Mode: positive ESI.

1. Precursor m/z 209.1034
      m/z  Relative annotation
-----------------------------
  56.0502        52 C3H6N+ loss of C6H7N3O2
  73.0654       100 C4H9O+ loss of C5H4N4O
  83.0609        71 C4H7N2+ loss of C5H6N2O2
  97.0764        56 C5H9N2+ loss of C4H4N2O2
 110.0715        60 C5H8N3+ loss of C4H5NO2
 111.0919        43 C6H11N2+ loss of C3H2N2O2
 112.0875        42 C5H10N3+ loss of C4H3NO2
 117.9597        42
 122.0715        64 C6H8N3+ loss of C3H5NO2
 124.0870        93 C6H10N3+ loss of C3H3NO2
 148.0867        51 C8H10N3+ loss of CH3NO2
 163.0978        99 C8H11N4+ loss of CH2O2
 165.1136        94 C8H13N4+ loss of CO2
 166.1086        49
Call: Ion formula probably C9H13N4O2+. This scan alone may not settle the call. It comes off at 4.6 min.

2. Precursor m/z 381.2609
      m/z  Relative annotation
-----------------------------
  57.0706         4   C4H9+
  59.0498         4  C3H7O+
  64.9779         4
  69.0704         4   C5H9+
  80.9483         4
  81.0707         5   C6H9+
  87.0446         3 C4H7O2+
  95.0856         5  C7H11+
 110.0720         3
 165.1638         3 C12H21+
 171.0627        25 C6H12NaO4+
 339.1560         7
 365.2094         4
 381.2602       100 precursor
Call: Ion formula probably C20H38NaO5+. Another ion of the same compound would help confirm this. It comes off at 5.0 min.

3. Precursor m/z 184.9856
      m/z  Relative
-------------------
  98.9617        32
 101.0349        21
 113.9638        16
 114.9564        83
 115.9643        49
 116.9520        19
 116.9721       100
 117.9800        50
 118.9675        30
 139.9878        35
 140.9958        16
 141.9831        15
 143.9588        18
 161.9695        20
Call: Likely inorganic or metal-containing ion. It comes off at 4.9 min.

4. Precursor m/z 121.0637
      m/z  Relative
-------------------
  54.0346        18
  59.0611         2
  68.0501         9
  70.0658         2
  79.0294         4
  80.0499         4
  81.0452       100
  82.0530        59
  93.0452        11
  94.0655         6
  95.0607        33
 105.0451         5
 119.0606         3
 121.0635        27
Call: By mass alone: 105.0451 C6H5N2+, 93.0452 C5H5N2+, 81.0452 C4H5N2+. It comes off at 4.8 min.

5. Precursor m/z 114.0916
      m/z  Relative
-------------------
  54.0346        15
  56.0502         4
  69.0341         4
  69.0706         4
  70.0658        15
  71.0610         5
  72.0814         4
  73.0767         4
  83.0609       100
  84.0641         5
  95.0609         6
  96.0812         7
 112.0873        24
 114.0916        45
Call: Likely formula C6H11NO ([M+H]+, ion C6H12NO+). Much of the strong signal is not assigned to this ion. It comes off at 4.8 min.

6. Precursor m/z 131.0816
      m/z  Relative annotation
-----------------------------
  57.0706        77 C4H9+ loss of CH2N2O2
  59.0611        64 C2H7N2+ loss of C3H4O2
  60.0451        24 C2H6NO+ loss of C3H5NO
  70.0657        34 C4H8N+ loss of CH3NO2
  72.0814        93 C4H10N+ loss of CHNO2
  74.0970        64
  84.0449       100 C4H6NO+ loss of CH5NO
  84.0814        46
  85.0765        21 C4H9N2+ loss of CH2O2
  86.0602        20 C4H8NO+ loss of CH3NO
  86.0970        43
  95.0607        33 C5H7N2+ loss of 2 H2O
 105.0450        20
 112.0953        31
Call: Likely formula C5H10N2O2 ([M+H]+, ion C5H11N2O2+). It comes off at 4.7 min.

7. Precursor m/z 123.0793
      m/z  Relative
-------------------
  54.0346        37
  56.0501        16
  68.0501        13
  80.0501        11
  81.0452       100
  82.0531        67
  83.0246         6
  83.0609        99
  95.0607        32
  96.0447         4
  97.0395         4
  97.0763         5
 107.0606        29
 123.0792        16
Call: By mass alone: 107.0606 C6H7N2+, 95.0607 C5H7N2+, 83.0609 C4H7N2+, 81.0452 C4H5N2+. It comes off at 4.6 min.

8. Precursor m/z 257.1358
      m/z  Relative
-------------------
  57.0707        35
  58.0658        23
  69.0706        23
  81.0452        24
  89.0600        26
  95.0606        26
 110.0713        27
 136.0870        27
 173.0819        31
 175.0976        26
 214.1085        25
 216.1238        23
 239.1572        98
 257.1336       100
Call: By mass alone: 136.0870 C7H10N3+, 110.0713 C5H8N3+, 95.0606 C5H7N2+, 89.0600 C4H9O2+, 81.0452 C4H5N2+. It comes off at 4.7 min.

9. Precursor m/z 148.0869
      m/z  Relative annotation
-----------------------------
  64.9279        11
  66.0345        17 C4H4N+ loss of C4H6N2
  67.0297       100 C3H3N2+ loss of C5H7N
  68.0501        11 C4H6N+ loss of C4H4N2
  81.0452        14 C4H5N2+ loss of C4H5N
 107.0607        45 C6H7N2+ loss of C2H3N
 108.0566        16 C5H6N3+ loss of C3H4
 108.0685        44 C6H8N2+•
 109.0765        11 C6H9N2+ loss of C2HN
 110.0841        10
 120.0557        10 C6H6N3+ loss of C2H4
 122.0714        46 C6H8N3+ loss of C2H2
 123.9644        28
 148.0868        94 precursor
Call: Ion formula probably C8H10N3+. It comes off at 4.9 min.

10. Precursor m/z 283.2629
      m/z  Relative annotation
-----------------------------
  55.0549        75   C4H7+
  57.0706       100   C4H9+
  69.0705        86   C5H9+
  71.0862        46  C5H11+
  80.9482        40
  81.0704        63   C6H9+
  83.0861        56  C6H11+
  89.0601        68
  95.0859        56 C7H11+ loss of C11H24O2
 110.0716        47
 134.0968        42
 210.8830        47
 233.8999        69
 261.8949        43
Call: Likely formula C18H34O2 ([M+H]+, ion C18H35O2+). Likely class: Fatty Acyls. It comes off at 4.9 min.

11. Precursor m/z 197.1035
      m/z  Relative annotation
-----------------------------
  70.0658        15 C4H8N+ loss of C4H5N3O2
  74.0970        22
  85.0766        16 C4H9N2+ loss of C4H4N2O2
  91.0546       100
 110.0715        27 C5H8N3+ loss of C3H5NO2
 111.0921        14 C6H11N2+ loss of C2H2N2O2
 112.0871        16 C5H10N3+ loss of C3H3NO2
 113.0825        32 C4H9N4+ loss of C4H4O2
 137.0822        18 C6H9N4+ loss of C2H4O2
 151.0976        18 C7H11N4+ loss of CH2O2
 155.0926        22 C6H11N4O+ loss of C2H2O
 179.0927        22 C8H11N4O+ loss of H2O
 195.0880        15
 197.1036        13 precursor
Call: Likely formula C8H12N4O2 ([M+H]+, ion C8H13N4O2+). This scan alone may not settle the call. It comes off at 4.8 min.

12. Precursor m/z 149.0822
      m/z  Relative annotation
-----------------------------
  66.0345        16 C4H4N+ loss of C3H5N3
  67.0297        82 C3H3N2+ loss of C4H6N2
  68.0501        20 C4H6N+ loss of C3H3N3
  81.0452        14 C4H5N2+ loss of C3H4N2
  95.0604         9 C5H7N2+ loss of C2H2N2
 107.0606        47 C6H7N2+ loss of CH2N2
 108.0566        18 C5H6N3+ loss of C2H3N
 108.0687        39 C6H8N2+•
 109.0766        20 C6H9N2+ loss of CN2
 110.0718        19 C5H8N3+ loss of C2HN
 110.0842        23
 111.0793        42
 122.0714        44 C6H8N3+ loss of HCN
 149.0820       100 precursor
Call: Likely formula C7H8N4 ([M+H]+, ion C7H9N4+). It comes off at 4.6 min.

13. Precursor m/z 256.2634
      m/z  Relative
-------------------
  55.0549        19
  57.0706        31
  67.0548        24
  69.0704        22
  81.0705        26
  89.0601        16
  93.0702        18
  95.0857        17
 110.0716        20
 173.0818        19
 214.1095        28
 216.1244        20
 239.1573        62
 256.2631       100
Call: Ion formula probably C16H34NO+. This scan alone may not settle the call. It comes off at 4.9 min.

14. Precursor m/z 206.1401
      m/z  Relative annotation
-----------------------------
  56.0502        47 C3H6N+ loss of C7H10N4
  73.0654        85
  83.0609        63 C4H7N2+ loss of C6H9N3
  95.0608        51 C5H7N2+ loss of C5H9N3
 112.0873        42 C5H10N3+ loss of C5H6N2
 115.9643        56
 122.0715        58 C6H8N3+ loss of C4H8N2
 124.0871        72 C6H10N3+ loss of C4H6N2
 137.0822        55 C6H9N4+ loss of C4H7N
 148.0867        71 C8H10N3+ loss of C2H6N2
 163.0975        49 C8H11N4+ loss of C2H5N
 164.0932        49 C7H10N5+ loss of C3H6
 165.1134       100 C8H13N4+ loss of C2H3N
 206.1401        70 precursor
Call: Composition C10H16N5+; not identified further. This scan alone may not settle the call. It comes off at 5.0 min.

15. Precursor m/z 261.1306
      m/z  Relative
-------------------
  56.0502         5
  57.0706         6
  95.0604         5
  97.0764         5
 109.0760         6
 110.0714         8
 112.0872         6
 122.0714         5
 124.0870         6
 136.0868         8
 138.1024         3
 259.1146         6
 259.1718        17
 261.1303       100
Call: Ion formula probably C10H22NaO6+. Another ion of the same compound would help confirm this. It comes off at 4.7 min.

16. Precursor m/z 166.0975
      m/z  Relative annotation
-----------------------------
  56.0502         6 C3H6N+ loss of C5H6N2O
  59.0611         7 C2H7N2+ loss of C6H5NO
  81.0452         8 C4H5N2+ loss of C4H7NO
  83.0245        11 C3H3N2O+ loss of C5H9N
  83.0608        29 C4H7N2+ loss of C4H5NO
  97.0764         7 C5H9N2+ loss of C3H3NO
 107.0606        11 C6H7N2+ loss of C2H5NO
 109.0762         9 C6H9N2+ loss of C2H3NO
 122.0714        15 C6H8N3+ loss of C2H4O
 123.0917         6 C7H11N2+ loss of HNCO
 124.0870        70 C6H10N3+ loss of C2H2O
 125.0822       100
 148.0867        15 C8H10N3+ loss of H2O
 166.0973        20 precursor
Call: Likely formula C8H11N3O ([M+H]+, ion C8H12N3O+). It comes off at 5.0 min.
Possible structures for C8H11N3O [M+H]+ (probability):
N-(2,5-dimethylpyrimidin-4-yl)acetamide, CC(=O)Nc1nc(C)ncc1C (in silico) (9%)
CC(=O)Nc1cnc(C)nc1C (in silico) (4%)
CC(=O)Nc1nc(C)cnc1C (in silico) (4%)
none of these (83%)

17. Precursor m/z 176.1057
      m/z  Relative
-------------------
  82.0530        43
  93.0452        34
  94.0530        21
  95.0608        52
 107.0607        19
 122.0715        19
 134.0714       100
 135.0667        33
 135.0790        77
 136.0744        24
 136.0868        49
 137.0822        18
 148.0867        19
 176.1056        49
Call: By mass alone: 148.0867 C8H10N3+, 137.0822 C6H9N4+, 136.0868 C7H10N3+, 135.0667 C6H7N4+, 134.0714 C7H8N3+, 122.0715 C6H8N3+, 107.0607 C6H7N2+. It comes off at 4.7 min.

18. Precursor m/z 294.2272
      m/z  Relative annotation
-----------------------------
  57.0707        30   C4H9+
  58.0659        32
  59.0498       100  C3H7O+
  67.0548        12   C5H7+
  81.0703        26   C6H9+
  87.0446        22 C4H7O2+
  90.9771        70
  95.0858        11 C7H11+ loss of C7H21NO5
 101.0601        31 C5H9O2+ loss of C9H23NO3
 115.1122        11 C7H15O+ loss of C7H17NO4
 115.9641        20
 120.0557         9
 158.9641        29
 172.0874         8
Call: Ion formula probably C14H32NO5+. It comes off at 4.8 min.

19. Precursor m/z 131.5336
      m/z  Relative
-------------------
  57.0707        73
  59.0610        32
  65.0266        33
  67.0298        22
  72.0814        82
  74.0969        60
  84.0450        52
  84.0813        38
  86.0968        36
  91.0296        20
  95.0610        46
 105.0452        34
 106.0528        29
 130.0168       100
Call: Unknown. It comes off at 4.8 min.

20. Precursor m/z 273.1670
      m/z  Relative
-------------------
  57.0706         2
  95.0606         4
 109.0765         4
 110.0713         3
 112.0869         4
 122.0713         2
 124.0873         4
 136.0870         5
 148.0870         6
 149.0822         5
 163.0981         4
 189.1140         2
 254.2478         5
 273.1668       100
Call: By mass alone: 163.0981 C8H11N4+, 149.0822 C7H9N4+, 148.0870 C8H10N3+, 136.0870 C7H10N3+, 124.0873 C6H10N3+, 122.0713 C6H8N3+, 112.0869 C5H10N3+, 110.0713 C5H8N3+, 95.0606 C5H7N2+. It comes off at 4.9 min.

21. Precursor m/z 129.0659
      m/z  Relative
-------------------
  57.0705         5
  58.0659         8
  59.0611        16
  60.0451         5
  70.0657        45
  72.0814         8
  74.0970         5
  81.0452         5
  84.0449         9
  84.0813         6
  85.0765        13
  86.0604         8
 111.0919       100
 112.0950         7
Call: Ion formula probably C5H9N2O2+. Much of the strong signal is not assigned to this ion. It comes off at 5.0 min.

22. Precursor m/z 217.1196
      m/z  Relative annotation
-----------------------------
  80.9483       100
  90.9772        26
  95.0608        25 C5H7N2+ loss of C5H6N4
 107.0605        25 C6H7N2+ loss of C4H6N4
 110.0716        37 C5H8N3+ loss of C5H5N3
 134.0712        74 C7H8N3+ loss of C3H5N3
 135.0665        40 C6H7N4+ loss of C4H6N2
 136.0868        34 C7H10N3+ loss of C3H3N3
 148.0868        26 C8H10N3+ loss of C2H3N3
 149.0818        25 C7H9N4+ loss of C3H4N2
 175.0976        81 C9H11N4+ loss of CH2N2
 176.0928        35 C8H10N5+ loss of C2H3N
 215.1254        99
 217.1206        59 precursor
Call: Ion formula probably C10H13N6+. It comes off at 4.9 min.

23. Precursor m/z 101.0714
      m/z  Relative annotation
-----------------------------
  56.0502        11 C3H6N+ loss of CH3NO
  57.0455         5 C2H5N2+ loss of C2H4O
  58.0295         5 C2H4NO+ loss of C2H5N
  58.0532         3
  58.0659         6 C3H8N+ loss of HNCO
  59.0611       100 C2H7N2+ loss of C2H2O
  60.0451         8 C2H6NO+ loss of C2H3N
  72.0450         5 C3H6NO+ loss of CH3N
  82.0657         7
  83.0245         3
  87.0683         5
  99.0557        15
  99.0921         4
 101.0713         9 precursor
Call: Likely formula C4H8N2O ([M+H]+, ion C4H9N2O+). It comes off at 4.8 min.

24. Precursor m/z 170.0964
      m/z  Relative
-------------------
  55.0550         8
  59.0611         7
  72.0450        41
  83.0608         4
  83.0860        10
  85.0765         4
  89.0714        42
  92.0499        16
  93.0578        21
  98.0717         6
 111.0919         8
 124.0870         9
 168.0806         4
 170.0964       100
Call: Composition C12H12N+; not identified further. It comes off at 5.0 min.

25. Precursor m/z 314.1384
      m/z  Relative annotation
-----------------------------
  73.0290         5 C3H5O2+
  91.0547        11 C7H7+ benzyl/tropylium
 148.0865         1
 149.0234         3
 184.1122         7 C13H14N+ loss of C5H6O4
 212.1071        13 C14H14NO+ loss of C4H6O3
 213.1108         3
 240.1017         3
 268.0964       100 C16H14NO3+ loss of C2H6O
 269.1000        19
 286.1066        10 C16H16NO4+ loss of C2H4
 312.3260         3
 312.3611         1
 314.1355         1 precursor
Call: Likely Coumarin 314, CCOC(=O)c1cc2cc3c4c(c2oc1=O)CCCN4CCC3 (C18H19NO4, [M+H]+). Likely class: Coumarins and derivatives. It comes off at 4.7 min.
Possible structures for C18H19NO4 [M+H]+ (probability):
Coumarin 314, CCOC(=O)c1cc2cc3c4c(c2oc1=O)CCCN4CCC3 (81%)
none of these (19%)

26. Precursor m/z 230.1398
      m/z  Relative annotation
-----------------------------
  67.0548         5 C5H7+ loss of C7H9N5
  81.0703         4 C6H9+ loss of C6H7N5
  82.0657         5 C5H8N+ loss of C7H8N4
  95.0859         8 C7H11+ loss of C5H5N5
 107.0607         9 C6H7N2+ loss of C6H9N3
 110.0714         4 C5H8N3+ loss of C7H8N2
 122.0711         4 C6H8N3+ loss of C6H8N2
 124.0871        14 C6H10N3+ loss of C6H6N2
 147.0665         5 C7H7N4+ loss of C5H9N
 148.0868        23 C8H10N3+ loss of C4H6N2
 149.0821         9 C7H9N4+ loss of C5H7N
 188.0928         5 C9H10N5+ loss of C3H6
 189.1138         8 C10H13N4+ loss of C2H3N
 230.1399       100 precursor
Call: Ion formula probably C12H16N5+. It comes off at 4.6 min.

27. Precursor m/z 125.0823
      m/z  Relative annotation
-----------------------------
  56.0502        18 C3H6N+ loss of C2H3N3
  59.0611        28 C2H7N2+ loss of C3H2N2
  68.0501        30 C4H6N+ loss of CH3N3
  70.0658         9 C4H8N+ loss of CHN3
  81.0452        35 C4H5N2+ loss of CH4N2
  82.0655        11
  83.0609       100 C4H7N2+ loss of CH2N2
  84.0812        10
  85.0765        21 C4H9N2+ loss of CN2
  97.0765        11
 107.0607        19
 109.0765        18
 123.0918        10
 125.0823        56 precursor
Call: Ion formula probably C5H9N4+. It comes off at 4.9 min.

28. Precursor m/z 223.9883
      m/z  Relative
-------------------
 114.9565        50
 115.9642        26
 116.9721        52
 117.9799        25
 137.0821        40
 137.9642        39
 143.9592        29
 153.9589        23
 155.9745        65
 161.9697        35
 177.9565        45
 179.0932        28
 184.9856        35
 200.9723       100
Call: No annotation. It comes off at 4.9 min.

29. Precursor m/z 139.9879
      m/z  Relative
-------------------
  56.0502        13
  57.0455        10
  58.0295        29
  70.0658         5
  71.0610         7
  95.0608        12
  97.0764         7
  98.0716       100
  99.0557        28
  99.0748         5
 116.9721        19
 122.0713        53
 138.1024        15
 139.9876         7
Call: Not annotated. It comes off at 4.7 min.

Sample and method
Sample origin: Mus musculus
Instrument: Q Exactive
Study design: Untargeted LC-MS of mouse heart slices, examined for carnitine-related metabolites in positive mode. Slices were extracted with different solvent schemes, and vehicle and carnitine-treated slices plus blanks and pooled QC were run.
Run type: standard
Method: C8 column, positive mode, Q Exactive
Data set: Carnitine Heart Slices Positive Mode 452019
